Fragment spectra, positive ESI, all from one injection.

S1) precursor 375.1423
m/z 73.029; h 874; annotation C3H5O2+,
m/z 99.044; h 790; annotation C5H7O2+,
m/z 125.096; h 423,
m/z 137.060; h 1000; annotation C8H9O2+,
m/z 161.060; h 754; annotation C10H9O2+,
m/z 181.050; h 522; annotation C9H9O4+,
m/z 253.085; h 950; annotation C16H13O3+,
m/z 285.111; h 458; annotation C17H17O4+ (C3H6O3 lost),
m/z 357.132; h 587; annotation C20H21O6+ (H2O lost),
m/z 375.147; h 528; annotation precursor
Annotation: Best ion formula, uncertain: C20H23O7+. Another ion of the same compound would help confirm this. RT = 164 s

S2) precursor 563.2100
m/z 123.044; h 92; annotation C7H7O2+,
m/z 151.039; h 293; annotation C8H7O3+,
m/z 163.039; h 86; annotation C9H7O3+,
m/z 167.070; h 661; annotation C9H11O3+,
m/z 217.086; h 224; annotation C13H13O3+,
m/z 231.101; h 173; annotation C14H15O3+,
m/z 303.085; h 1000; annotation C16H15O6+,
m/z 304.089; h 119,
m/z 383.149; h 87; annotation C22H23O6+,
m/z 385.165; h 66; annotation C22H25O6+
Annotation: Best ion formula, uncertain: C28H35O12+. RT = 112 s

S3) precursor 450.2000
m/z 69.034; h 66; annotation C4H5O+,
m/z 87.045; h 77; annotation C4H7O2+,
m/z 97.029; h 89; annotation C5H5O2+,
m/z 115.040; h 139; annotation C5H7O3+,
m/z 133.051; h 104; annotation C5H9O4+,
m/z 146.062; h 141,
m/z 167.072; h 60; annotation C9H11O3+,
m/z 188.070; h 1000; annotation C11H10NO2+,
m/z 189.077; h 102,
m/z 205.097; h 361
Annotation: Best ion formula, uncertain: C19H32NO11+. The call may need more than this one scan. RT = 41 s

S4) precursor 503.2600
m/z 89.060; h 243; annotation C4H9O2+,
m/z 95.049; h 216; annotation C6H7O+,
m/z 95.085; h 173; annotation C7H11+,
m/z 99.044; h 237; annotation C5H7O2+,
m/z 107.085; h 176; annotation C8H11+,
m/z 109.066; h 209; annotation C7H9O+,
m/z 123.081; h 203,
m/z 125.096; h 259,
m/z 165.093; h 162,
m/z 503.264; h 1000; annotation precursor
Annotation: Likely formula C26H40O8 ([M+Na]+, ion C26H40NaO8+). Another ion of the same compound would help confirm this. RT = 194 s

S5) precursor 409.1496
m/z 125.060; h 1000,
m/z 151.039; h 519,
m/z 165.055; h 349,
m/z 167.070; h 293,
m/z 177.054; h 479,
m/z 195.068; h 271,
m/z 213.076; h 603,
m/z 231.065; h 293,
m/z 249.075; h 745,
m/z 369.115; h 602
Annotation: Ranked ion formulas (unconfirmed): C20H25O9+ (score 0.38, explains 95%). RT = 96 s

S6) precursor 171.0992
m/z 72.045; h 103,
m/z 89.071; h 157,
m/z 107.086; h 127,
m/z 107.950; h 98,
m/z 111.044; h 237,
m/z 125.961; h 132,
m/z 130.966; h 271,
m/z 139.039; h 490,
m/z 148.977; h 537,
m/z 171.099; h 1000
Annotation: No annotation. RT = 94 s

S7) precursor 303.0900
m/z 123.045; h 134; annotation C7H7O2+,
m/z 137.060; h 1000; annotation C8H9O2+,
m/z 138.063; h 93,
m/z 139.041; h 89,
m/z 147.044; h 99; annotation C9H7O2+,
m/z 151.039; h 343; annotation C8H7O3+,
m/z 199.064; h 135,
m/z 217.074; h 275,
m/z 245.069; h 242,
m/z 263.904; h 169
Annotation: Best ion formula, uncertain: C16H15O6+. RT = 52 s

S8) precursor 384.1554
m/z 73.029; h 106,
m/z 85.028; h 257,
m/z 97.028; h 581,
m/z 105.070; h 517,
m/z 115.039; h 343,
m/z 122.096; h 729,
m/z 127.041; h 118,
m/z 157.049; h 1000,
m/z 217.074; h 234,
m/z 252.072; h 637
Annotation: Ranked ion formulas (unconfirmed): C20H22N3O5+ (score 0.64, explains 97%). If right, neutral C20H21N3O5, [M+H]+. Under C20H22N3O5+: assigned ions: 157.049 C7H9O4+, 122.096 C8H12N+, 115.039 C5H7O3+, 105.070 C8H9+, 97.028 C5H5O2+, 85.028 C4H5O2+, 73.029 C3H5O2+. RT = 33 s

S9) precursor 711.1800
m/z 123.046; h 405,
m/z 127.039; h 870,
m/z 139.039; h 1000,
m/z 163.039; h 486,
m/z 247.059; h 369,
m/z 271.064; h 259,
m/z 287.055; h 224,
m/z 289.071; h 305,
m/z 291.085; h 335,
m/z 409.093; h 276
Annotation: Ranked ion formulas (unconfirmed): C28H39O19S+ (score 0.41, explains 100%). RT = 80 s

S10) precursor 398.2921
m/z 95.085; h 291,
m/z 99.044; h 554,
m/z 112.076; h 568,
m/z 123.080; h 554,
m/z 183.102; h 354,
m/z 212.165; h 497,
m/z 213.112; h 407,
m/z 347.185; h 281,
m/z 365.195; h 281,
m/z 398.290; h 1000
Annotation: Ranked ion formulas (unconfirmed): C22H40NO5+ (score 0.12, explains 90%). RT = 205 s

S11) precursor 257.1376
m/z 93.070; h 212; annotation C7H9+,
m/z 95.085; h 348; annotation C7H11+,
m/z 107.049; h 1000; annotation C7H7O+,
m/z 109.101; h 271; annotation C8H13+,
m/z 119.086; h 215; annotation C9H11+,
m/z 137.096; h 478; annotation C9H13O+,
m/z 141.091; h 150; annotation C8H13O2+,
m/z 179.107; h 385; annotation C11H15O2+ (C2H6O3 lost),
m/z 247.063; h 183,
m/z 257.138; h 207; annotation precursor
Annotation: Likely formula C13H20O5 ([M+H]+, ion C13H21O5+). RT = 167 s.
Structure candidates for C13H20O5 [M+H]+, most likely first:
- CC1CC(C)(C2OC(=O)C(C)C(O)C2C)OC1=O, p=11%
- none of these, p=89%

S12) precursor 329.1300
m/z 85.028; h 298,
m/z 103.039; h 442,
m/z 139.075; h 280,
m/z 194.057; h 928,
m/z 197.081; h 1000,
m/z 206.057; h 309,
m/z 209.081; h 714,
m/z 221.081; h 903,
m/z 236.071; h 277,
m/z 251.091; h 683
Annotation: Small ions: 103.039 C4H7O3+. RT = 103 s

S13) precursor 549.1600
m/z 137.060; h 88; annotation C8H9O2+,
m/z 167.072; h 52,
m/z 181.050; h 207; annotation C9H9O4+,
m/z 205.047; h 84,
m/z 206.055; h 195,
m/z 207.063; h 128,
m/z 265.109; h 59; annotation C14H17O5+,
m/z 307.155; h 67; annotation C17H23O5+,
m/z 365.085; h 123,
m/z 549.158; h 1000; annotation precursor
Annotation: Likely formula C24H30O13 ([M+Na]+, ion C24H30NaO13+). Another ion of the same compound would help confirm this. RT = 137 s

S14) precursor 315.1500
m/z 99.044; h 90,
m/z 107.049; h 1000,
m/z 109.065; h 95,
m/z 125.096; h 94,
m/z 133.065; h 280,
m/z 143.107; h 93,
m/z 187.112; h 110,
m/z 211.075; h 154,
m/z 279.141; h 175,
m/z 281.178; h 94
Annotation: Ranked ion formulas (unconfirmed): C19H24O2P+ (score 0.23, explains 91%). RT = 181 s

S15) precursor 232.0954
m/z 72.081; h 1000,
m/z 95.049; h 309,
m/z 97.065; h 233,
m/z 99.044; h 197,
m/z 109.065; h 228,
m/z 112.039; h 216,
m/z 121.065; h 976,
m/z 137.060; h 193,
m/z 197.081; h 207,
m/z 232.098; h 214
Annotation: Small ions: 72.081 C4H10N+. Ranked ion formulas (unconfirmed): C13H14NO3+ (score 0.39, explains 79%). RT = 54 s

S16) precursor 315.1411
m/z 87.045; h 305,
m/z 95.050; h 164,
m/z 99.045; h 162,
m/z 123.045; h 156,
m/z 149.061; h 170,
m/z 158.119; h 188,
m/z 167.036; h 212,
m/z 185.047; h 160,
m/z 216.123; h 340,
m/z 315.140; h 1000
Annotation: Small ions: 87.045 C4H7O2+. RT = 72 s

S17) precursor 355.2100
m/z 95.085; h 600; annotation C7H11+,
m/z 99.044; h 951; annotation C5H7O2+,
m/z 109.065; h 625; annotation C7H9O+,
m/z 111.080; h 633; annotation C7H11O+,
m/z 123.080; h 699,
m/z 125.096; h 679,
m/z 141.091; h 1000; annotation C8H13O2+,
m/z 181.086; h 662; annotation C10H13O3+,
m/z 303.159; h 635; annotation C18H23O4+ (CH8O2 lost),
m/z 321.169; h 689; annotation C18H25O5+ (CH6O lost)
Annotation: Best ion formula, uncertain: C19H31O6+. The call may need more than this one scan. RT = 188 s

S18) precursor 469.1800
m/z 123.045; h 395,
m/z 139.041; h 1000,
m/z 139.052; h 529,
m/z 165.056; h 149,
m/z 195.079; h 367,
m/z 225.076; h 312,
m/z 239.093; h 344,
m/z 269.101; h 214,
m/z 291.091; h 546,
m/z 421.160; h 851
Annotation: Not annotated. RT = 38 s

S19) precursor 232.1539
m/z 97.028; h 432; annotation C5H5O2+,
m/z 98.975; h 419,
m/z 119.086; h 434; annotation C9H11+,
m/z 133.101; h 798; annotation C10H13+ (CH9NO4 lost),
m/z 147.117; h 358,
m/z 158.996; h 615,
m/z 177.007; h 460,
m/z 179.107; h 1000; annotation C11H15O2+ (2 H2O + NH3 lost),
m/z 197.118; h 468; annotation C11H17O3+ (H2O + NH3 lost),
m/z 207.138; h 356
Annotation: Best ion formula, uncertain: C11H22NO4+. RT = 113 s

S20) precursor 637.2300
m/z 73.029; h 68; annotation C3H5O2+,
m/z 89.061; h 131; annotation C4H9O2+,
m/z 125.097; h 47,
m/z 137.061; h 85; annotation C8H9O2+,
m/z 167.072; h 52; annotation C9H11O3+,
m/z 344.177; h 71,
m/z 425.130; h 107,
m/z 440.144; h 583,
m/z 441.148; h 189,
m/z 637.225; h 1000; annotation precursor
Annotation: Best ion formula, uncertain: C32H38NaO12+. A better scan would help confirm this. RT = 205 s.
Structure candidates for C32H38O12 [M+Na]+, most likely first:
- buddlenol C, COc1cc(C(O)C(CO)Oc2c(OC)cc(C3OCC4C(c5cc(OC)c(O)c(OC)c5)OCC34)cc2OC)ccc1O, p=13%
- COc1ccc(C(O)C(CO)Oc2c(OC)cc(C3OCC4C(c5cc(OC)c(O)c(OC)c5)OCC34)cc2OC)cc1O, p=10%
- COc1cc(C(O)C(CO)Oc2c(OC)cc(C3OC(c4cc(OC)c(O)c(OC)c4)C4COCC34)cc2OC)ccc1O, p=6%
- COc1cc(C2OCC3C(c4cc(OC)c(OC(CO)C(O)c5cccc(O)c5OC)c(OC)c4)OCC23)cc(OC)c1O, p=5%
- none of these, p=66%

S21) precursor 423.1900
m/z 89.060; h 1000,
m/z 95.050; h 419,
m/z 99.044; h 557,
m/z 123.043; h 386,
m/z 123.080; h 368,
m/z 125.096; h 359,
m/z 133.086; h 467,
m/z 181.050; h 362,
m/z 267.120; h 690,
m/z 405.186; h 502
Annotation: Small ions: 89.060 C4H9O2+. Often a marker: 89.060 (polyethylene glycol unit); isomers are possible. Ranked ion formulas (unconfirmed): C24H27N2O5+ (score 0.13, explains 94%). RT = 172 s

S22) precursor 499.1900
m/z 95.049; h 203; annotation C6H7O+,
m/z 99.044; h 220; annotation C5H7O2+,
m/z 109.066; h 178; annotation C7H9O+,
m/z 137.060; h 305; annotation C8H9O2+,
m/z 139.077; h 166; annotation C8H11O2+,
m/z 151.039; h 291; annotation C8H7O3+,
m/z 165.093; h 170,
m/z 167.072; h 146; annotation C9H11O3+,
m/z 375.198; h 143,
m/z 499.194; h 1000; annotation precursor
Annotation: Best ion formula, uncertain: C25H32NaO9+. Another ion of the same compound would help confirm this. RT = 175 s

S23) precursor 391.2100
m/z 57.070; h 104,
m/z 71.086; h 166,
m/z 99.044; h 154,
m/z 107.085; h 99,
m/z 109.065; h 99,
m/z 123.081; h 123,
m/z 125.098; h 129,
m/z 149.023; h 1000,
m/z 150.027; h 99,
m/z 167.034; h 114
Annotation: Small ions: 71.086 C5H11+, 57.070 C4H9+. Ranked ion formulas (unconfirmed): C22H31O6+ (score 0.37, explains 91%). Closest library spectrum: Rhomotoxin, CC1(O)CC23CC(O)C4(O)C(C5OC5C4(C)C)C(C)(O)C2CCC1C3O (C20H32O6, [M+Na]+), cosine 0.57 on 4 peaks; too weak to name it. RT = 178 s

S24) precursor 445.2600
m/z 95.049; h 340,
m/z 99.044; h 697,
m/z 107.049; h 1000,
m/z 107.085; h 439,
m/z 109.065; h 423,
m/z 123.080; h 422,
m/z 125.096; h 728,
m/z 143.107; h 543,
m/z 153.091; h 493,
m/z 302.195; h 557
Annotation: Ranked ion formulas (unconfirmed): C26H37O6+ (score 0.28, explains 94%). RT = 189 s

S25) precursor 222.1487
m/z 87.044; h 449; annotation C4H7O2+,
m/z 136.112; h 838; annotation C9H14N+ (C4H6O2 lost),
m/z 137.116; h 92,
m/z 185.081; h 38,
m/z 222.149; h 1000; annotation precursor
Annotation: Best ion formula, uncertain: C13H20NO2+. A better scan would help confirm this. RT = 91 s

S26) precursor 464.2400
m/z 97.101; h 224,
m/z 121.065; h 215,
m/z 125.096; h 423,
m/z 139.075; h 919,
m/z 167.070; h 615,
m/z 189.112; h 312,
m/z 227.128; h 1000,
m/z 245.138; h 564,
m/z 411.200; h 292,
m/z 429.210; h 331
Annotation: Small ions: 97.101 C7H13+. Ranked ion formulas (unconfirmed): C28H34NO5+ (score 0.09, explains 96%). RT = 202 s

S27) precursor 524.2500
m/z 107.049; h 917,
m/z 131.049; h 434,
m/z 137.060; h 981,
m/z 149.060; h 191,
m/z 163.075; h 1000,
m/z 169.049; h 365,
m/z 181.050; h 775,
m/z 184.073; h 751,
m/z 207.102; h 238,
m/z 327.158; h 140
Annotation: Ranked ion formulas (unconfirmed): C26H38NO10+ (score 0.25, explains 94%). RT = 172 s

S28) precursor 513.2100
m/z 89.060; h 420; annotation C4H9O2+,
m/z 97.101; h 477; annotation C7H13+,
m/z 99.044; h 220; annotation C5H7O2+,
m/z 107.086; h 292; annotation C8H11+,
m/z 125.096; h 1000,
m/z 135.081; h 213,
m/z 153.091; h 339; annotation C9H13O2+,
m/z 189.112; h 544; annotation C9H17O4+,
m/z 227.127; h 583; annotation C12H19O4+,
m/z 415.232; h 555; annotation C21H35O8+ (H3PO4 lost)
Annotation: A weak lead: PA 18:2;O4, C21H37O12P, [M+H]+. RT = 204 s

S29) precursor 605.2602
m/z 85.028; h 111; annotation C4H5O2+,
m/z 89.060; h 106; annotation C4H9O2+,
m/z 103.039; h 86; annotation C4H7O3+,
m/z 107.049; h 1000; annotation C7H7O+,
m/z 109.028; h 79; annotation C6H5O2+,
m/z 127.039; h 286; annotation C6H7O3+,
m/z 133.065; h 246; annotation C9H9O+,
m/z 181.050; h 137; annotation C9H9O4+,
m/z 187.060; h 83; annotation C8H11O5+,
m/z 187.112; h 190; annotation C13H15O+
Annotation: Best ion formula, uncertain: C31H41O12+. RT = 176 s

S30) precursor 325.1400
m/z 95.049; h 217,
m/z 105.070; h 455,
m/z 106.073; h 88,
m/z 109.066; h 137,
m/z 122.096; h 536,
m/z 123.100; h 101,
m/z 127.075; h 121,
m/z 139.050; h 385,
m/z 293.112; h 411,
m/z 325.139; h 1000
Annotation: Precursor loses CH4O to 293.112. Ranked ion formulas (unconfirmed): C15H21N2O6+ (score 0.62, explains 86%). If right, neutral C15H20N2O6, [M+H]+. Under C15H21N2O6+: fragments: 293.112 C14H17N2O5+, 139.050 C6H7N2O2+, 127.075 C7H11O2+, 122.096 C8H12N+, 109.066 C7H9O+, 105.070 C8H9+, 95.049 C6H7O+. RT = 34 s

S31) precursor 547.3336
m/z 87.044; h 106; annotation C4H7O2+,
m/z 89.060; h 1000; annotation C4H9O2+ (piece *CCOCCO),
m/z 90.063; h 43,
m/z 133.086; h 545; annotation C6H13O3+ (piece *CCOCCOCCO),
m/z 134.089; h 45,
m/z 167.070; h 60; annotation C9H11O3+,
m/z 177.112; h 118; annotation C8H17O4+ (piece *CCOCCOCCOCCO),
m/z 181.050; h 41; annotation C9H9O4+,
m/z 205.047; h 54,
m/z 447.346; h 40
Annotation: Likely dodecaethylene glycol, OCCOCCOCCOCCOCCOCCOCCOCCOCCOCCOCCOCCO (C24H50O13, [M+H]+). Class: Organooxygen compounds. RT = 146 s.
Structure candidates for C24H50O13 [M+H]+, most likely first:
- dodecaethylene glycol, OCCOCCOCCOCCOCCOCCOCCOCCOCCOCCOCCOCCO, p=81%
- none of these, p=19%

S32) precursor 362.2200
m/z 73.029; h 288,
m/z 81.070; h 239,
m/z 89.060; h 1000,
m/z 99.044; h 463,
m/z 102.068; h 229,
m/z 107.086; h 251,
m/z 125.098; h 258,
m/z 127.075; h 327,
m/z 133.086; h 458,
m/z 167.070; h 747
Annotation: Small ions: 89.060 C4H9O2+, 81.070 C6H9+, 73.029 C3H5O2+. Often a marker: 89.060 (polyethylene glycol unit); isomers are possible. RT = 162 s

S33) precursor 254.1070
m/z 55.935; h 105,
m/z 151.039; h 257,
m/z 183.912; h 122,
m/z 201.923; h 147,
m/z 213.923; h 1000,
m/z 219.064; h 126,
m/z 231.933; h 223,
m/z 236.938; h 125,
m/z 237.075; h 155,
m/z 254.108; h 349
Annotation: Unassigned. RT = 70 s

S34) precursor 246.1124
m/z 60.081; h 343; annotation C3H10N+,
m/z 85.028; h 269; annotation C4H5O2+,
m/z 121.065; h 1000; annotation C8H9O+,
m/z 122.068; h 117,
m/z 126.055; h 518; annotation C6H8NO2+,
m/z 137.060; h 138; annotation C8H9O2+,
m/z 146.060; h 260; annotation C9H8NO+,
m/z 188.071; h 672; annotation C11H10NO2+ (C3H6O lost),
m/z 211.096; h 111,
m/z 246.112; h 344; annotation precursor
Annotation: Best ion formula, uncertain: C14H16NO3+. RT = 74 s

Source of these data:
Source: Homo sapiens
MS platform: Q Exactive
Preparation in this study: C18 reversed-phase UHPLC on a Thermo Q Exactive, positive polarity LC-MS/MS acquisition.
Sample: material: feces; method: C18 RP-UHPLC, positive mode, Q Exactive
Dataset: ONR HumanStudy
Tags: Sleep
